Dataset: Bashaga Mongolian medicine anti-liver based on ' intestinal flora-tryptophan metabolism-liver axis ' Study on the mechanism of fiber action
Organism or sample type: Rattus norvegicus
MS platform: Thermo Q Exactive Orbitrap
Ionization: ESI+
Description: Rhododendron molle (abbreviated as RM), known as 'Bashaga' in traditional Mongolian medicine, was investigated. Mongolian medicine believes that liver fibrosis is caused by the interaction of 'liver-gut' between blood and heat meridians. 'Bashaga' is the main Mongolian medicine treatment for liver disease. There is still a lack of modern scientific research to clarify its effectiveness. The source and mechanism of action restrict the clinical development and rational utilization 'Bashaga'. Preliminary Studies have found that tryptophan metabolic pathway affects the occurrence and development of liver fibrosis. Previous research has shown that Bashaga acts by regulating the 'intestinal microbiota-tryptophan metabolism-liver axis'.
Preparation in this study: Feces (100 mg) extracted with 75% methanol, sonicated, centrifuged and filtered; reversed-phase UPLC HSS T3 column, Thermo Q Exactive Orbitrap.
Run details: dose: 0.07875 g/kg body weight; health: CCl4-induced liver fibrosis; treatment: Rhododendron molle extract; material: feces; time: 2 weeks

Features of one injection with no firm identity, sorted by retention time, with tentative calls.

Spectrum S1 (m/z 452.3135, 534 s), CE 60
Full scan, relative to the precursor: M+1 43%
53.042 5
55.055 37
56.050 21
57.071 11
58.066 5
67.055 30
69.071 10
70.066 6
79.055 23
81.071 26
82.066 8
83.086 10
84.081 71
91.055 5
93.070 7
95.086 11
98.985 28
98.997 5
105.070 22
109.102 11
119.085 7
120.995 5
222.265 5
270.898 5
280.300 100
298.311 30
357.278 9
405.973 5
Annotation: Best ion formula, uncertain: C22H47NO6P+.
Peak assignments: 55.055 = C4H7+; 56.050 = C3H6N+; 57.071 = C4H9+; 58.066 = C3H8N+; 67.055 = C5H7+; 69.071 = C5H9+; 70.066 = C4H8N+; 79.055 = C6H7+; 81.071 = C6H9+; 82.066 = C5H8N+; 83.086 = C6H11+; 84.081 = C5H10N+; 91.055 = C7H7+; 93.070 = C7H9+; 95.086 = C7H11+; 98.985 = H4O4P+; 105.070 = C8H9+; 109.102 = C8H13+; 119.085 = C9H11+; 298.311 = C19H40NO+

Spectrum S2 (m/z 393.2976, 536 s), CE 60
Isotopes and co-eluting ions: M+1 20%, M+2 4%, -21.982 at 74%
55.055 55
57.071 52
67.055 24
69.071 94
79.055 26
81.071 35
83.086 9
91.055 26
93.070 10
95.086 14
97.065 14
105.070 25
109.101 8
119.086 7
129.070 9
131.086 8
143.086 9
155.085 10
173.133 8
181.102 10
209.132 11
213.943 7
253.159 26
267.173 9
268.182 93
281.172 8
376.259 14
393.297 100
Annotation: Ion C22H42NaO4+, likely [M+Na]+ of C22H42O4; structure open.
Peak assignments: 55.055 = C4H7+; 57.071 = C4H9+; 67.055 = C5H7+; 69.071 = C5H9+; 79.055 = C6H7+; 81.071 = C6H9+; 83.086 = C6H11+; 91.055 = C7H7+; 93.070 = C7H9+; 95.086 = C7H11+; 97.065 = C6H9O+; 105.070 = C8H9+; 109.101 = C8H13+; 119.086 = C9H11+; 129.070 = C10H9+; 131.086 = C10H11+; 143.086 = C11H11+; 173.133 = C13H17+; 393.297 = C22H42NaO4+ (precursor)

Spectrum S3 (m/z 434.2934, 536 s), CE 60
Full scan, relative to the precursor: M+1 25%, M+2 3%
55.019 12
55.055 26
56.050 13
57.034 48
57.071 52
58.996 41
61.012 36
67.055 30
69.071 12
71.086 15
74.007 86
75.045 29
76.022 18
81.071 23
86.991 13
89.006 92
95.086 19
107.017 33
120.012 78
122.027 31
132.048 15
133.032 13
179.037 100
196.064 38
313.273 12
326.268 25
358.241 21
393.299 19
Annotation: Best ion formula, uncertain: C22H44NO5S+. Likely class: Carboxylic acids and derivatives.
Peak assignments: 55.019 = C3H3O+; 55.055 = C4H7+; 56.050 = C3H6N+; 57.034 = C3H5O+; 57.071 = C4H9+; 58.996 = C2H3S+; 61.012 = C2H5S+; 67.055 = C5H7+; 69.071 = C5H9+; 71.086 = C5H11+; 74.007 = C2H4NS+; 75.045 = C3H7O2+; 76.022 = C2H6NS+; 81.071 = C6H9+; 86.991 = C3H3OS+; 89.006 = C3H5OS+; 95.086 = C7H11+; 107.017 = C3H7O2S+; 120.012 = C3H6NO2S+; 122.027 = C3H8NO2S+; 132.048 = C5H10NOS+; 133.032 = C5H9O2S+; 196.064 = C6H14NO4S+

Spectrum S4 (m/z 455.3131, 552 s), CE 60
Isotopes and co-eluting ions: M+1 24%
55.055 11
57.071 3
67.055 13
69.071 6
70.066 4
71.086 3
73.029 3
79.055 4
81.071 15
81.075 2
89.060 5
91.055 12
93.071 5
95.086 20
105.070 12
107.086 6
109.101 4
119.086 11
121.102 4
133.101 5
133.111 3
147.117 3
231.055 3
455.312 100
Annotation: By mass alone: 147.117 C11H15+, 121.102 C9H13+, 119.086 C9H11+, 109.101 C8H13+, 107.086 C8H11+, 105.070 C8H9+, 95.086 C7H11+, 93.071 C7H9+, 91.055 C7H7+, 89.060 C4H9O2+, 81.071 C6H9+, 79.055 C6H7+, 70.066 C4H8N+, 69.071 C5H9+. Formula: undetermined. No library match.

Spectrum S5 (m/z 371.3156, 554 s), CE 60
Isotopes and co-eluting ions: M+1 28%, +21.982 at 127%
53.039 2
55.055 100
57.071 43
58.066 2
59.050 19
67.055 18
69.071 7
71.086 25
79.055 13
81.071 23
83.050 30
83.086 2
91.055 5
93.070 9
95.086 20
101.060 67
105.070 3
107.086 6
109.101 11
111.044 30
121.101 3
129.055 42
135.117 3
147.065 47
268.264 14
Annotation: [M+H]+ of C22H42O4; best candidate, uncertain: Di(2-ethylhexyl) adipate, CCCCC(CC)COC(=O)CCCCC(=O)OCC(CC)CCCC. Likely class: Fatty Acyls.
Possible structures for C22H42O4 [M+H]+ (probability): Di(2-ethylhexyl) adipate, CCCCC(CC)COC(=O)CCCCC(=O)OCC(CC)CCCC (54%); other (46%)
Peak assignments: 55.055 = C4H7+; 57.071 = C4H9+; 59.050 = C3H7O+; 67.055 = C5H7+; 69.071 = C5H9+; 71.086 = C5H11+; 79.055 = C6H7+; 81.071 = C6H9+; 83.050 = C5H7O+; 91.055 = C7H7+; 93.070 = C7H9+; 95.086 = C7H11+; 101.060 = C5H9O2+; 107.086 = C8H11+; 109.101 = C8H13+; 111.044 = C6H7O2+; 129.055 = C6H9O3+; 147.065 = C6H11O4+

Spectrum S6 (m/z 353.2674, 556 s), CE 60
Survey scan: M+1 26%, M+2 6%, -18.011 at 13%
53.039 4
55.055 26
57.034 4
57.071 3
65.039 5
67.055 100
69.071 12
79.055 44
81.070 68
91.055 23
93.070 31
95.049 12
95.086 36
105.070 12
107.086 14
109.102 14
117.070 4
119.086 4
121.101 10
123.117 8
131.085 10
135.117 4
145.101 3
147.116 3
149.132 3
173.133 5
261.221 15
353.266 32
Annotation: Likely the lipid MG 18:3 (C21H36O4, [M+H]+).
Peak assignments: 53.039 = C4H5+; 55.055 = C4H7+; 65.039 = C5H5+; 67.055 = C5H7+; 69.071 = C5H9+; 79.055 = C6H7+; 81.070 = C6H9+; 91.055 = C7H7+; 93.070 = C7H9+; 95.049 = C6H7O+; 95.086 = C7H11+; 105.070 = C8H9+; 107.086 = C8H11+; 109.102 = C8H13+; 117.070 = C9H9+; 119.086 = C9H11+; 121.101 = C9H13+; 123.117 = C9H15+; 131.085 = C10H11+; 135.117 = C10H15+; 173.133 = C13H17+

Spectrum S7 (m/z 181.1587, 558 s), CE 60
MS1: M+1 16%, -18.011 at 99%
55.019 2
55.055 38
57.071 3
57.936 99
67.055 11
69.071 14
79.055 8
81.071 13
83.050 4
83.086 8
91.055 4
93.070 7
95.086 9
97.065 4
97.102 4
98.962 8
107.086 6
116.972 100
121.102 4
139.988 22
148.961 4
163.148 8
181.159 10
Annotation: Best ion formula, uncertain: C12H21O+. Much of the strong signal is not assigned to this ion.

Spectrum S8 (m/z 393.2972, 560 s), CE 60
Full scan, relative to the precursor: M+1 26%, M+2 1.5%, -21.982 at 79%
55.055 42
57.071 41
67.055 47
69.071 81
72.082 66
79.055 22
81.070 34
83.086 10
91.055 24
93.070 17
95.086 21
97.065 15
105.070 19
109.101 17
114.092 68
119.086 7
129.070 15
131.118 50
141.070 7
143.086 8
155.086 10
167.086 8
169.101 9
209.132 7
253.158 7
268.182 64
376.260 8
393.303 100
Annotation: By mass alone: 141.070 C11H9+, 119.086 C9H11+, 114.092 C6H12NO+, 109.101 C8H13+, 105.070 C8H9+, 97.065 C6H9O+, 95.086 C7H11+, 93.070 C7H9+, 91.055 C7H7+, 83.086 C6H11+, 81.070 C6H9+, 79.055 C6H7+, 72.082 C4H10N+, 69.071 C5H9+. Formula: undetermined. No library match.

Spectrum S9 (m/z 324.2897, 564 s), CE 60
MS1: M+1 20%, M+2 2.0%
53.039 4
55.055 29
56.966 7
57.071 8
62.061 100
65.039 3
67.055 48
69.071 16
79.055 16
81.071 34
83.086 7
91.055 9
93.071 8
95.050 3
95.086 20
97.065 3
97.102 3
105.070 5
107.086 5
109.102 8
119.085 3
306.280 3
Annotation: Tentatively the lipid NAE 18:2 (C20H37NO2, [M+H]+).
Peak assignments: 55.055 = C4H7+; 57.071 = C4H9+; 62.061 = C2H8NO+; 67.055 = C5H7+; 69.071 = C5H9+; 79.055 = C6H7+; 81.071 = C6H9+; 83.086 = C6H11+; 91.055 = C7H7+; 93.071 = C7H9+; 95.086 = C7H11+; 105.070 = C8H9+; 107.086 = C8H11+; 109.102 = C8H13+

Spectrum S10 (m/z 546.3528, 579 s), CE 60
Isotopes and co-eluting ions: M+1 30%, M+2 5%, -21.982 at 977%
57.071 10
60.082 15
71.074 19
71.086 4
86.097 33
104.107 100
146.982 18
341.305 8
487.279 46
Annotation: Ion C26H54NNaO7P+, likely [M+Na]+ of C26H54NO7P; structure open. Likely class: Glycerophospholipids.
Peak assignments: 57.071 = C4H9+; 60.082 = C3H10N+; 86.097 = C5H12N+; 104.107 = C5H14NO+; 146.982 = C2H5NaO4P+

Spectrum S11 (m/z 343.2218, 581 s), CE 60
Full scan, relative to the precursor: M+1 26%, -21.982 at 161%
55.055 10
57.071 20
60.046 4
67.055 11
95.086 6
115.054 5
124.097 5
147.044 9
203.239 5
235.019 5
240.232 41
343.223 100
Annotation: By mass alone: 115.054 C9H7+, 95.086 C7H11+. Formula: undetermined. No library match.

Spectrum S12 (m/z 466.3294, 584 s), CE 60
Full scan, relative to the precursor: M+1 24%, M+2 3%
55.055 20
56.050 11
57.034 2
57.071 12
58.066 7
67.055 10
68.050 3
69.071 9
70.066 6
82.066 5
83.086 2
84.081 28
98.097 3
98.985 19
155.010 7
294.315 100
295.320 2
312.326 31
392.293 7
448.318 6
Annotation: The ion is C23H49NO6P+.

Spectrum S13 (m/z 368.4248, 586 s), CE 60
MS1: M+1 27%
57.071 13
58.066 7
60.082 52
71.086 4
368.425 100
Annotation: Tentatively docosyl(trimethyl)azanium, CCCCCCCCCCCCCCCCCCCCCC[N+](C)(C)C or a related isomer (C25H54N, [M]+). Likely class: Organonitrogen compounds.
Possible structures for C25H54N [M]+ (probability): docosyl(trimethyl)azanium, CCCCCCCCCCCCCCCCCCCCCC[N+](C)(C)C (46%); other (54%)
Peak assignments: 57.071 = C4H9+; 58.066 = C3H8N+; 60.082 = C3H10N+; 71.086 = C5H11+; 368.425 = C25H54N+ (precursor)

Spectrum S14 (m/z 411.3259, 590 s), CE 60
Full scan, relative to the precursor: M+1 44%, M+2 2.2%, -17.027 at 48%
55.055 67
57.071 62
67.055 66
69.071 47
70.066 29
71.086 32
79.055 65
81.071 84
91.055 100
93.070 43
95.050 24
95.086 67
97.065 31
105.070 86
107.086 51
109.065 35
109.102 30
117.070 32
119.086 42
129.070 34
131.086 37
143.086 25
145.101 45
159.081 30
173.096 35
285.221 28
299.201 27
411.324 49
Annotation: By mass alone: 131.086 C10H11+, 129.070 C10H9+, 119.086 C9H11+, 117.070 C9H9+, 109.102 C8H13+, 109.065 C7H9O+, 107.086 C8H11+, 105.070 C8H9+, 97.065 C6H9O+, 95.086 C7H11+, 95.050 C6H7O+, 93.070 C7H9+, 91.055 C7H7+, 81.071 C6H9+, 79.055 C6H7+, 71.086 C5H11+. Formula: undetermined. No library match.

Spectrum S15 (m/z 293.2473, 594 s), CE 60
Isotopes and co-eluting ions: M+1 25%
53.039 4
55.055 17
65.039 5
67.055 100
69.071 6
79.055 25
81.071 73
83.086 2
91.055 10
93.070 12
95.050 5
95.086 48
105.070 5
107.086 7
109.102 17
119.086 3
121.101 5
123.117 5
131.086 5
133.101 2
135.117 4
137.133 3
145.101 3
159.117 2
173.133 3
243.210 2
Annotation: Tentatively the lipid FA 18:3 methyl ester (C19H32O2, [M+H]+).
Peak assignments: 53.039 = C4H5+; 55.055 = C4H7+; 65.039 = C5H5+; 67.055 = C5H7+; 69.071 = C5H9+; 79.055 = C6H7+; 81.071 = C6H9+; 91.055 = C7H7+; 93.070 = C7H9+; 95.050 = C6H7O+; 95.086 = C7H11+; 105.070 = C8H9+; 107.086 = C8H11+; 109.102 = C8H13+; 121.101 = C9H13+; 123.117 = C9H15+; 131.086 = C10H11+; 135.117 = C10H15+

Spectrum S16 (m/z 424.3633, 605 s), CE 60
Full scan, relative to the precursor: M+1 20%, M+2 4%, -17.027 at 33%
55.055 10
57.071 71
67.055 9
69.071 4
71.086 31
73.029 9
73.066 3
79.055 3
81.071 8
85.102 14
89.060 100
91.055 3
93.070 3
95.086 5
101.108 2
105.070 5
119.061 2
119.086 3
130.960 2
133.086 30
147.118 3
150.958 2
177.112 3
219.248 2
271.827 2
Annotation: Tentatively Laureth-5, CCCCCCCCCCCCOCCOCCOCCOCCOCCO or a related isomer (C22H46O6, [M+NH4]+). Likely class: Organooxygen compounds.
Possible structures for C22H46O6 [M+NH4]+ (probability): Laureth-5, CCCCCCCCCCCCOCCOCCOCCOCCOCCO (65%); CCCCCC(C)CCCCCOCCOCCOCCOCCOCCO (7%); CCCCCCCCC(C)CCOCCOCCOCCOCCOCCO (6%); CCCCCCC(C)CCCCOCCOCCOCCOCCOCCO (3%); other (19%)
Peak assignments: 55.055 = C4H7+; 57.071 = C4H9+; 67.055 = C5H7+; 69.071 = C5H9+; 71.086 = C5H11+; 73.029 = C3H5O2+; 81.071 = C6H9+; 85.102 = C6H13+; 95.086 = C7H11+; 105.070 = C8H9+

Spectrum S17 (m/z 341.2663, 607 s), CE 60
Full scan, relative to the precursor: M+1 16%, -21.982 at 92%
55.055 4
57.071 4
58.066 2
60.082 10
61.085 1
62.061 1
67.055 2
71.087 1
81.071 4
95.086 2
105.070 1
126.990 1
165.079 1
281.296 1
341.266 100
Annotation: The ion is C18H38NaO4+. Likely class: Organooxygen compounds. This ion alone may not settle the call.
Peak assignments: 55.055 = C4H7+; 57.071 = C4H9+; 67.055 = C5H7+; 71.087 = C5H11+; 81.071 = C6H9+; 95.086 = C7H11+; 105.070 = C8H9+; 341.266 = C18H38NaO4+ (precursor)

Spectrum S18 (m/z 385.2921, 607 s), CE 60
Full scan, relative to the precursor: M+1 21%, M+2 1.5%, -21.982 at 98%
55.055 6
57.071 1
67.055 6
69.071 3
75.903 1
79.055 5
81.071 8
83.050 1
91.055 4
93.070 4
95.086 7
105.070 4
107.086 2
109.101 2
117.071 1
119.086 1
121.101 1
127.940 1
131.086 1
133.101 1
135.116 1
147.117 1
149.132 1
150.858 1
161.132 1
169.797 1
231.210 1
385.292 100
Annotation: Likely 3,6,9,12-Tetraoxatetracosan-1-ol, CCCCCCCCCCCCOCCOCCOCCOCCO or a close isomer (C20H42O5, [M+Na]+). This ion alone may not settle the call.
Peak assignments: 55.055 = C4H7+; 57.071 = C4H9+; 67.055 = C5H7+; 69.071 = C5H9+; 79.055 = C6H7+; 81.071 = C6H9+; 83.050 = C5H7O+; 91.055 = C7H7+; 93.070 = C7H9+; 95.086 = C7H11+; 105.070 = C8H9+; 107.086 = C8H11+; 109.101 = C8H13+; 117.071 = C9H9+; 119.086 = C9H11+; 121.101 = C9H13+; 131.086 = C10H11+; 147.117 = C11H15+; 149.132 = C11H17+; 161.132 = C12H17+; 385.292 = C20H42NaO5+ (precursor)

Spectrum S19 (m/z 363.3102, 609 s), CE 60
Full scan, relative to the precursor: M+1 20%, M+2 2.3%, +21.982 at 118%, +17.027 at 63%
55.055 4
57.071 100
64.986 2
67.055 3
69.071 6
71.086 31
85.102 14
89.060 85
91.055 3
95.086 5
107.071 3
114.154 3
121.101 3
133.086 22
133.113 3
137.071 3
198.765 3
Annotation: Likely 3,6,9,12-Tetraoxatetracosan-1-ol, CCCCCCCCCCCCOCCOCCOCCOCCO or a close isomer (C20H42O5, [M+H]+). Likely class: Organooxygen compounds.
Possible structures for C20H42O5 [M+H]+ (probability): 3,6,9,12-Tetraoxatetracosan-1-ol, CCCCCCCCCCCCOCCOCCOCCOCCO (88%); other (12%)
Peak assignments: 57.071 = C4H9+; 69.071 = C5H9+; 71.086 = C5H11+; 85.102 = C6H13+; 95.086 = C7H11+
